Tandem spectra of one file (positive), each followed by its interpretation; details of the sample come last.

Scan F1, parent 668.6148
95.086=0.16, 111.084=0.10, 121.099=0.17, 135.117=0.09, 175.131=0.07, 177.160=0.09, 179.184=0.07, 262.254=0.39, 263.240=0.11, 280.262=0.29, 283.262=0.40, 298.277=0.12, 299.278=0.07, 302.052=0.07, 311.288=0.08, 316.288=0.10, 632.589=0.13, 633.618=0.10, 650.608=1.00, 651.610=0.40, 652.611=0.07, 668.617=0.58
Tentatively the lipid Cer 41:1;O4 (C41H81NO5, [M+H]+). This scan alone may not settle the call. Elutes at 11.8 min.
Peaks:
- m/z 95.086 C7H11+
- m/z 280.262 C18H34NO+
- m/z 283.262 C18H35O2+
- m/z 650.608 C41H80NO4+ loss of H2O
- m/z 668.617 precursor

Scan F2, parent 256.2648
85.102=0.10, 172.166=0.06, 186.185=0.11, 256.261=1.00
Ion formula probably C16H34NO+. This scan alone may not settle the call. Elutes at 12.0 min.
Possible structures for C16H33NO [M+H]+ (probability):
- N-(3-methylbutyl)undecanamide, CCCCCCCCCCC(=O)NCCC(C)C (0.28)
- amylamine-C11:0, CCCCCCCCCCC(=O)NCCCCC (0.03)
- none of these (0.69)
Peaks:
- m/z 85.102 C6H13+ loss of C10H21NO
- m/z 186.185 C11H24NO+ loss of C5H10
- m/z 256.261 precursor

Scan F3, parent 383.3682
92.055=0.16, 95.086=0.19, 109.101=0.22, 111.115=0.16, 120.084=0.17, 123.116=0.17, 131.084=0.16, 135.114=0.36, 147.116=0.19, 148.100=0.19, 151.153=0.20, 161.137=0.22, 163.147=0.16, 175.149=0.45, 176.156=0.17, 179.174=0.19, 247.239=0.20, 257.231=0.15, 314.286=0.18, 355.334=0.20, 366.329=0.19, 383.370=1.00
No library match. No confident formula. Fragments with one fitting formula: 147.116 C11H15+, 123.116 C9H15+, 109.101 C8H13+, 95.086 C7H11+. Elutes at 9.4 min.

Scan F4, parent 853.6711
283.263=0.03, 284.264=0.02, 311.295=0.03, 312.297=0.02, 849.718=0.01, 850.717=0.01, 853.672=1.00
Tentatively CCCCCCCCCCCCCCCCCC(=O)OCCOCCOCCOCCOCCOCCOCCOC(=O)CCCCCCCCCCCCCCC or a related isomer (C48H94O10, [M+Na]+). This ion alone may not settle the call. Elutes at 9.9 min.
Peaks:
- m/z 283.263 C18H35O2+
- m/z 311.295 C20H39O2+
- m/z 853.672 precursor

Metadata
Species: Homo sapiens
Instrument: maXis
Method: maXis QTOF LC-MS
Data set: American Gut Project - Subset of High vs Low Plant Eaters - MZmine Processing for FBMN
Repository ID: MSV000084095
